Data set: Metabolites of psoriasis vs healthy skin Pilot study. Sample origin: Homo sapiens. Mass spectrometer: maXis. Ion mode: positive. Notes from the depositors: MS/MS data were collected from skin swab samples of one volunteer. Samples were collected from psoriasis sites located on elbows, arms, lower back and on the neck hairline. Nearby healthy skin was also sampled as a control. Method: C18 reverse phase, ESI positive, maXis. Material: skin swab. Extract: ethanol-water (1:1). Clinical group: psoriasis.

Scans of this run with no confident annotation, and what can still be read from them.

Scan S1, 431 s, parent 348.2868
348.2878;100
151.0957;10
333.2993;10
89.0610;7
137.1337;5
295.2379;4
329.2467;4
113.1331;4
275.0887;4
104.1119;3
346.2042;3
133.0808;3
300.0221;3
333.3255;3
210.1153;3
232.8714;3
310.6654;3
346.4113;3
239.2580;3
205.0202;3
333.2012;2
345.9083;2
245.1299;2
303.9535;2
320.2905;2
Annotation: Tentative composition C20H39NNaO2+. Another ion of the same compound would help confirm this.

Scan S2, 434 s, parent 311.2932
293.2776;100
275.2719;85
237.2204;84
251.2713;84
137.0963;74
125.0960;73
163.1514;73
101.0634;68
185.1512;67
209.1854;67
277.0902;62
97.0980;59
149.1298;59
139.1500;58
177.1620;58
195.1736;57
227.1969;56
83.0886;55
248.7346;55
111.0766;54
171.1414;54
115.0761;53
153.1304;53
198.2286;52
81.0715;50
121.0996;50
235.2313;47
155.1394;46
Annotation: Tentative composition C20H39O2+. This scan alone may not settle the call. Some main peaks are unassigned, so the spectrum may be mixed.

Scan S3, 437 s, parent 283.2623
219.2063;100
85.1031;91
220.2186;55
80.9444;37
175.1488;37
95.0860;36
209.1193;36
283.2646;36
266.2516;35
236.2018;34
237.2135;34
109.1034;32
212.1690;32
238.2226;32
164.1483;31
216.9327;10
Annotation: Tentative composition C18H35O2+. This scan alone may not settle the call. Some main peaks are unassigned, so the spectrum may be mixed.

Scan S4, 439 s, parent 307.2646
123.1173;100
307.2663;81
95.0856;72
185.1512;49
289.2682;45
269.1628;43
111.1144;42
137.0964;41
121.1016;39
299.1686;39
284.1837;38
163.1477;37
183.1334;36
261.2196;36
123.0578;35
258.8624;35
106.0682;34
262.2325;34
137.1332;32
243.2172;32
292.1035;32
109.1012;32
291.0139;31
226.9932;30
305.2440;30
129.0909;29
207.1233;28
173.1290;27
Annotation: Small ions: 163.1477 C12H19+, 137.0964 C9H13O+, 129.0909 C7H13O2+, 123.1173 C9H15+, 121.1016 C9H13+, 109.1012 C8H13+, 95.0856 C7H11+. No formula scored well. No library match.

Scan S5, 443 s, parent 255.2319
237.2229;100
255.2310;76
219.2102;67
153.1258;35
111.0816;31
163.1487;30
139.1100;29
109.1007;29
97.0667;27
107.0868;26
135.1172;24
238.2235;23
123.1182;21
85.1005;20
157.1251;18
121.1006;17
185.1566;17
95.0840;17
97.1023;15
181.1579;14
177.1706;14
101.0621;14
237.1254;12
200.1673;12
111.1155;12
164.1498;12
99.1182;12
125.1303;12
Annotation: Ion formula C16H31O2+; adduct and structure open.

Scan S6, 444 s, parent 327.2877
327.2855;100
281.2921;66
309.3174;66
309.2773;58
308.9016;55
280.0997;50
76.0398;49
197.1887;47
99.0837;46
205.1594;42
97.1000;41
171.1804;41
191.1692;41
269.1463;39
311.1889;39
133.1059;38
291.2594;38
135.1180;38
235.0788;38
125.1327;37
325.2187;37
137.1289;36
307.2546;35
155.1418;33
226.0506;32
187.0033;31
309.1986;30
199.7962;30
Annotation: Neutral losses: H2O to 309.2773. Small ions: 125.1327 C9H17+, 76.0398 C2H6NO2+. No formula scored well. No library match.

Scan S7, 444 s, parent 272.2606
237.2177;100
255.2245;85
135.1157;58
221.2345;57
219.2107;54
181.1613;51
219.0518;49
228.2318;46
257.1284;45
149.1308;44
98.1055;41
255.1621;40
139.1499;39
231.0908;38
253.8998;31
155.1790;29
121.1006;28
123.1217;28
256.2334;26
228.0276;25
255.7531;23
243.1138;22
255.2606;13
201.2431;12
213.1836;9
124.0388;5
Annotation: No formula scored well. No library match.

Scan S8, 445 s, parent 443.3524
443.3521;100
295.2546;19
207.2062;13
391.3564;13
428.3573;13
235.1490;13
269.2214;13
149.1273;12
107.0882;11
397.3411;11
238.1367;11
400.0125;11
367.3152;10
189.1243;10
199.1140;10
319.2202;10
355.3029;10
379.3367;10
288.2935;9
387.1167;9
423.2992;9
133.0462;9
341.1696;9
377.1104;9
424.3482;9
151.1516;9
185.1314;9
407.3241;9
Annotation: Tentative composition C29H47O3+.

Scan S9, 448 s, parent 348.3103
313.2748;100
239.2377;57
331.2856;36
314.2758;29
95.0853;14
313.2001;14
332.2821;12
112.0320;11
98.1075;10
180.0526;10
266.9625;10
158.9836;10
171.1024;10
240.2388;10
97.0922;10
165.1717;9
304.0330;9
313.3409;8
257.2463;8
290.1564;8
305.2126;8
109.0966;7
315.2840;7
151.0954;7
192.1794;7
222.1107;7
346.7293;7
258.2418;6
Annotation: A weak lead: MG 16:0, C19H38O4, [M+NH4]+. This scan alone may not settle the call. Estimated probability 0.53.
Fragment ions: 331.2856: C19H39O4+ (loss of NH3); 313.2748: C19H37O3+ (loss of H2O + NH3); 258.2418: C15H32NO2+ (loss of C4H10O2); 239.2377: C16H31O+; 171.1024: C9H15O3+; 95.0853: C7H11+

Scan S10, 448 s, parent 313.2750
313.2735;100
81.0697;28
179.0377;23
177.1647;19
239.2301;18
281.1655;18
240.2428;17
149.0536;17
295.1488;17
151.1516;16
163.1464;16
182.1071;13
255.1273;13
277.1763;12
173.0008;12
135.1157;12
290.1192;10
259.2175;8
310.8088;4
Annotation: Tentative composition C19H37O3+. This scan alone may not settle the call.

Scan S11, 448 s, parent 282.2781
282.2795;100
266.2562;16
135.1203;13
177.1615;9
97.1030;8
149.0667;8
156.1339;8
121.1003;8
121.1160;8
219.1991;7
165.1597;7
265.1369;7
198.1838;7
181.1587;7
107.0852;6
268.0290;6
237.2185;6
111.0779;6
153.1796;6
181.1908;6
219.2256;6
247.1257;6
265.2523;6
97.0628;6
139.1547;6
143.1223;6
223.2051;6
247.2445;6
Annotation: Tentative composition C18H36NO+. This scan alone may not settle the call.

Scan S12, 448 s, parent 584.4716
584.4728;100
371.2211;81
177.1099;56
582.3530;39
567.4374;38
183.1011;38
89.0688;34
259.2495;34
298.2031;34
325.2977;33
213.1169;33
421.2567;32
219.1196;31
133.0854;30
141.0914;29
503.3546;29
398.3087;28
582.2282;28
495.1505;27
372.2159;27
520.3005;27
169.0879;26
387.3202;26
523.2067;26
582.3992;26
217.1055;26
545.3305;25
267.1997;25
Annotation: Tentative composition C30H66NO9+. This scan alone may not settle the call.

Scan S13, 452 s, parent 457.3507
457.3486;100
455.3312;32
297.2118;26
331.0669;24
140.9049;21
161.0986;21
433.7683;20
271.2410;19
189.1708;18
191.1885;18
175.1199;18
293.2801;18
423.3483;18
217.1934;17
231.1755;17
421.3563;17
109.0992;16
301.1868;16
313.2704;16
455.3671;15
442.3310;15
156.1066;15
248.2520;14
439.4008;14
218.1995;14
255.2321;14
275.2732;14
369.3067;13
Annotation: Tentative composition C24H50NaO6+. Another ion of the same compound would help confirm this.

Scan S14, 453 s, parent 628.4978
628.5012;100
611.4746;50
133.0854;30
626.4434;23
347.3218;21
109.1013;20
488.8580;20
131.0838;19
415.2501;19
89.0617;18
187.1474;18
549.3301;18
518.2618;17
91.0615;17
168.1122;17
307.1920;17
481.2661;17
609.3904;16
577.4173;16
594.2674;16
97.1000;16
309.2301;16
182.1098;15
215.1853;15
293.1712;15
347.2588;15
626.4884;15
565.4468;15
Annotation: Tentative composition C32H70NO10+. This scan alone may not settle the call.

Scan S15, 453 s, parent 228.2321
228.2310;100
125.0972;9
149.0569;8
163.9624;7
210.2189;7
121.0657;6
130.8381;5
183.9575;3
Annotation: Tentative composition C14H30NO+. This scan alone may not settle the call.

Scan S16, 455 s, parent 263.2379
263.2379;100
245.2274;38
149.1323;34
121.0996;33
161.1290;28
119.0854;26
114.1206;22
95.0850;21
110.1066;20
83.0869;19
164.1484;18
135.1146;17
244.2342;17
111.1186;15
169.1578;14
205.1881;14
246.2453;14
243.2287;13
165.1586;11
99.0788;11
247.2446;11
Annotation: Ion formula C18H31O+; adduct and structure open.

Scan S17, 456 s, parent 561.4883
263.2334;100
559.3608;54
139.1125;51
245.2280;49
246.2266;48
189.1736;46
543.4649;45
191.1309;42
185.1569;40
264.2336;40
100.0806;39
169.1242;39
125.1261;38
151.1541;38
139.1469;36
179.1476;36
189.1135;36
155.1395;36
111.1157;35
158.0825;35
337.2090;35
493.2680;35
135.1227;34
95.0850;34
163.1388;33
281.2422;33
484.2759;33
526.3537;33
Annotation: Tentative composition C36H65O4+. Some main peaks are unassigned, so the spectrum may be mixed.

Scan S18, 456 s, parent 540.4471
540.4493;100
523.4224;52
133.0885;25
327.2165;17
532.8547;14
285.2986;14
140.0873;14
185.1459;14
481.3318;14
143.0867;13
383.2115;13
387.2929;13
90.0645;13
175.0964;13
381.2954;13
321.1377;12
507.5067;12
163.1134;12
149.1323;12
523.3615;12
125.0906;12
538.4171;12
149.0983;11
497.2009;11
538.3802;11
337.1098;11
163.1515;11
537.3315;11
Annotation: Ion formula C28H62NO8+; adduct and structure open. This scan alone may not settle the call. Some main peaks are unassigned, so the spectrum may be mixed.

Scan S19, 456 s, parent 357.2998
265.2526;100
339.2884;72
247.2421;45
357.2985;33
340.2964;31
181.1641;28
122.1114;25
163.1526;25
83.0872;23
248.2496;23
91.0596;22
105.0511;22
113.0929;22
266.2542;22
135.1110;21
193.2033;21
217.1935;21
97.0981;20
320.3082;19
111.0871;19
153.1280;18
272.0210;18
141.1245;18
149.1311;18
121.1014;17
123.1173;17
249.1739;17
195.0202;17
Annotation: Ion formula C21H41O4+; adduct and structure open. Some main peaks are unassigned, so the spectrum may be mixed.
